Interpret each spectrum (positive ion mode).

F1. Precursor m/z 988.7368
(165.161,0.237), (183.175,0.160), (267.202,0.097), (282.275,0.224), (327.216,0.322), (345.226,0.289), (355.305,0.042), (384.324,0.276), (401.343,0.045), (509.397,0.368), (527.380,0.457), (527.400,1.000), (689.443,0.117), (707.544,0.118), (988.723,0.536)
Tentative composition C60H98N3O8+. This ion alone may not settle the call. RT = 9.0 min

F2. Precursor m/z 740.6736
(135.117,0.057) "C10H15+", (205.193,0.056), (282.277,0.165), (349.325,0.055), (411.324,0.060), (423.379,0.121), (441.378,0.236), (441.397,1.000) "C27H53O4+", (645.624,0.274), (704.569,0.052), (705.619,0.052), (722.461,0.079)
Tentative composition C45H90NO6+. RT = 9.1 min

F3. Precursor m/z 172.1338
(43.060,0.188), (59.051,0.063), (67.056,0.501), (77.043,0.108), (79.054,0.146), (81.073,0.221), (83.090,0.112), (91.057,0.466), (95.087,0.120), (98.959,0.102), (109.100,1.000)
Tentative composition C9H18NO2+. The call may need more than this one scan. RT = 9.2 min

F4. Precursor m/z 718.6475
(355.300,0.107) "C25H39O+", (367.300,0.048) "C26H39O+", (384.325,0.551), (401.352,0.451) "C26H45N2O+", (665.594,1.000) "C44H77N2O2+ (2 H2O + NH3 lost)", (666.601,0.203), (683.606,0.292) "C44H79N2O3+ (H2O + NH3 lost)", (701.616,0.393) "C44H81N2O4+ (NH3 lost)"
Likely formula C44H80N2O4 ([M+NH4]+, ion C44H84N3O4+). RT = 9.2 min.
Ranked candidates for C44H80N2O4 [M+NH4]+: CCCCCCC(O)CCCCCCCCCCC(=O)NCc1cccc(CNC(=O)CCCCCCCCCCC(O)CCCCCC)c1: 0.30 | CCCCCCC(O)CCCCCCCCCCC(=O)NCc1ccc(CNC(=O)CCCCCCCCCCC(O)CCCCCC)cc1: 0.08 | other: 0.62

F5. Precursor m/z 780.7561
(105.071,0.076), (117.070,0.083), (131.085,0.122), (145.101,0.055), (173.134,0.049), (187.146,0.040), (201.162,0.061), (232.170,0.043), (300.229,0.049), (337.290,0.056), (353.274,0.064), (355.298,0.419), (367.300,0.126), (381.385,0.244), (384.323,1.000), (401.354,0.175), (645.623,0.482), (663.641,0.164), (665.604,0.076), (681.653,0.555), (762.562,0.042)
By mass alone: 145.101 C11H13+, 117.070 C9H9+, 105.071 C8H9+. No formula scored well. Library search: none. RT = 9.3 min

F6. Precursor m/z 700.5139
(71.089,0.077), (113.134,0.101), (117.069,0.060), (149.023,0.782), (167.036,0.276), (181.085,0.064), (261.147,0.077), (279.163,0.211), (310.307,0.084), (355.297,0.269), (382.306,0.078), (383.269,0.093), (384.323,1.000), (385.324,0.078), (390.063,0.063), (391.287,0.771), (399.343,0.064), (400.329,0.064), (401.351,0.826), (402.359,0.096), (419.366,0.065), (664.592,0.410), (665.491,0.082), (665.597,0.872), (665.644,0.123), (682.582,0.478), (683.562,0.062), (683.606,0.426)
By mass alone: 117.069 C9H9+, 113.134 C8H17+. No formula scored well. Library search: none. RT = 9.5 min

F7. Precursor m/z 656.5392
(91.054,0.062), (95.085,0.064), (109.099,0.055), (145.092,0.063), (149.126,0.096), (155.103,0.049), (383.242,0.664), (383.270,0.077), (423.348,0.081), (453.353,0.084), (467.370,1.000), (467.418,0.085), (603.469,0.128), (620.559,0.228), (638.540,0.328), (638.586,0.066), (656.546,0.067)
By mass alone: 95.085 C7H11+, 91.054 C7H7+. No formula scored well. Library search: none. RT = 9.6 min

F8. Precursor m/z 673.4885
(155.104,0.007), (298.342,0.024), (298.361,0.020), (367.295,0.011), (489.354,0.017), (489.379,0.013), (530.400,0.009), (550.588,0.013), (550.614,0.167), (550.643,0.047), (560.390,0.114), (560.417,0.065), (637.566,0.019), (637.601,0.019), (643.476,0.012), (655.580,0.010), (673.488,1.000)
Composition C36H66N4NaO6+; not identified further. This ion alone may not settle the call. RT = 9.7 min

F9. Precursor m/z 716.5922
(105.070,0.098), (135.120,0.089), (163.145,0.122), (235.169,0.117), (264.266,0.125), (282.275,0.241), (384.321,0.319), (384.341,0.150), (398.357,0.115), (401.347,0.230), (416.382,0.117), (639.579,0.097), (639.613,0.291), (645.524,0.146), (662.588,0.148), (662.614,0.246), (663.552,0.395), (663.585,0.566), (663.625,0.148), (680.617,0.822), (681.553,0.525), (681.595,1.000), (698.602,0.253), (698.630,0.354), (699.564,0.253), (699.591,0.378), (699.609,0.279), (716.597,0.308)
Losses from the precursor: NH3 to 699.564, H2O + NH3 to 681.553, HCl to 680.617. By mass alone: 105.070 C8H9+. No formula scored well. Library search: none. RT = 9.7 min

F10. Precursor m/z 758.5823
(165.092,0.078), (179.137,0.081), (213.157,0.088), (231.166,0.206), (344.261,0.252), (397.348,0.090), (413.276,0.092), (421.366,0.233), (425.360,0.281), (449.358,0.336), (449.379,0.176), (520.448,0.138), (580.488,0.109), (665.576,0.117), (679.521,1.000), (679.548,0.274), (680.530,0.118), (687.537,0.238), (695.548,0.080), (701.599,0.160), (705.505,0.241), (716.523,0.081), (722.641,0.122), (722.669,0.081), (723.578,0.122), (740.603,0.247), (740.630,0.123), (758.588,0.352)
No formula scored well. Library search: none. RT = 9.7 min

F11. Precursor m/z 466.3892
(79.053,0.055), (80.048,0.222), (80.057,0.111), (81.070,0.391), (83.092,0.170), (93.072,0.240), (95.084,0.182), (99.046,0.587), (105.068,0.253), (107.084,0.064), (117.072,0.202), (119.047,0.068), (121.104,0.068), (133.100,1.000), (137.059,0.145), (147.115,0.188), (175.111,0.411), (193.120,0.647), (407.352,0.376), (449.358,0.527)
Composition C28H52NO4+; not identified further. This scan alone may not settle the call. RT = 9.8 min

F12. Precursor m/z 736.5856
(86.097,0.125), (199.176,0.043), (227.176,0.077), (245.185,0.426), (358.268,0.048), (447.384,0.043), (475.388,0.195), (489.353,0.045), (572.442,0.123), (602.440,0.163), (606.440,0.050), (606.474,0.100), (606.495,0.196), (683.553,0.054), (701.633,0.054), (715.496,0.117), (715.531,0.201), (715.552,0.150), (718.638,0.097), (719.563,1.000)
Losses from the precursor: NH3 to 719.563. By mass alone: 86.097 C5H12N+. No formula scored well. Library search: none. RT = 9.9 min

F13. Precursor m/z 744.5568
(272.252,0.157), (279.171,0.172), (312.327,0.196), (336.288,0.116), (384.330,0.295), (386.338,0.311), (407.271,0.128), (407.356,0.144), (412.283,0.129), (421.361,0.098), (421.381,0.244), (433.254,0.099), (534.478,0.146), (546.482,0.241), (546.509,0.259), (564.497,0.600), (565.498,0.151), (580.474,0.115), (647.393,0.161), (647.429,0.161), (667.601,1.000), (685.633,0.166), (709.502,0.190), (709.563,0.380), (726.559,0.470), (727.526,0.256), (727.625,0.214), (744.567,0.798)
Tentative composition C41H78NO10+. This scan alone may not settle the call. RT = 9.9 min

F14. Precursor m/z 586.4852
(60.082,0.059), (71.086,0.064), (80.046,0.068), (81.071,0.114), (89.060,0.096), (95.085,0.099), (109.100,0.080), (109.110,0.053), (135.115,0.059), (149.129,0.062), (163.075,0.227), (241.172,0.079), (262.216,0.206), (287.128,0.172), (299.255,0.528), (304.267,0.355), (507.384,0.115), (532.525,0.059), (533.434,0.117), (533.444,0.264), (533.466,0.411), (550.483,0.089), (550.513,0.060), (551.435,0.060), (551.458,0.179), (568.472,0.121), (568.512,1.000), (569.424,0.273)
By mass alone: 89.060 C4H9O2+, 71.086 C5H11+. No formula scored well. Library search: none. RT = 9.9 min

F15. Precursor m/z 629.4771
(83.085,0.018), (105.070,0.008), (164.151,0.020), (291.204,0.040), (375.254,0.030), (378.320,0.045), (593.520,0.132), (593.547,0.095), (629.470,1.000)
By mass alone: 105.070 C8H9+, 83.085 C6H11+. No formula scored well. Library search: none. RT = 10.0 min

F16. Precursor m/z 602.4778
(81.071,0.120), (89.063,0.120), (93.071,0.052) "C7H9+", (95.087,0.071), (97.107,0.071), (145.100,0.058), (147.117,0.073) "C11H15+", (159.112,0.046), (161.136,0.046), (175.107,0.064), (241.199,0.056), (285.148,0.061) "C18H21O3+", (307.224,0.338), (335.257,0.288) "C21H35O3+", (397.340,0.132), (411.364,1.000) "C29H47O+", (411.390,0.049), (549.469,0.227), (549.504,0.212), (567.413,0.086), (567.452,0.172), (584.551,0.088), (585.423,0.073), (585.451,0.292) "C37H61O5+ (NH3 lost)", (585.511,0.088), (602.487,0.488)
Tentative composition C37H64NO5+. RT = 10.1 min

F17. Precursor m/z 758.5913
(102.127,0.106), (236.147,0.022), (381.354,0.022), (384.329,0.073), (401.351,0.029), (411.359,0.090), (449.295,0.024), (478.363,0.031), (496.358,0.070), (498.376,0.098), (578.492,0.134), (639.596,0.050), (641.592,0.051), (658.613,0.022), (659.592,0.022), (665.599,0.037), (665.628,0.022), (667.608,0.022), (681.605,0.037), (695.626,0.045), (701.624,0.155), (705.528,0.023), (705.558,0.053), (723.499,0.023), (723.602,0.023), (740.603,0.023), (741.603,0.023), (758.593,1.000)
By mass alone: 102.127 C6H16N+. No formula scored well. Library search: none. RT = 10.1 min

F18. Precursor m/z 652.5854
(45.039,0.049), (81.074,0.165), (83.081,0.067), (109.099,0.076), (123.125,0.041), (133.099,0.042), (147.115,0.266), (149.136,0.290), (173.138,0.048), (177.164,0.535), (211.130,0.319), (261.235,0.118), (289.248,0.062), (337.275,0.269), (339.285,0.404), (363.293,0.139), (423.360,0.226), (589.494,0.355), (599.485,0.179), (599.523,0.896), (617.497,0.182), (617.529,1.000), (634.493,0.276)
Tentative composition C40H78NO5+. RT = 10.1 min

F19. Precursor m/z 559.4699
(140.073,0.064), (158.079,0.132), (176.093,0.072), (524.417,0.050), (524.430,0.050) "C31H58NO5+ (H2O + NH3 lost)", (541.482,0.102), (542.446,1.000) "C31H60NO6+ (NH3 lost)", (559.476,0.428)
Tentative composition C31H63N2O6+. RT = 10.2 min

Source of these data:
Mass spectrometer: TripleTOF 5600
Run type: pooled QC
Method: positive mode, TripleTOF 5600
Dataset: Nitrogen deposition soil samples
Keywords: untargeted soil metabolomics
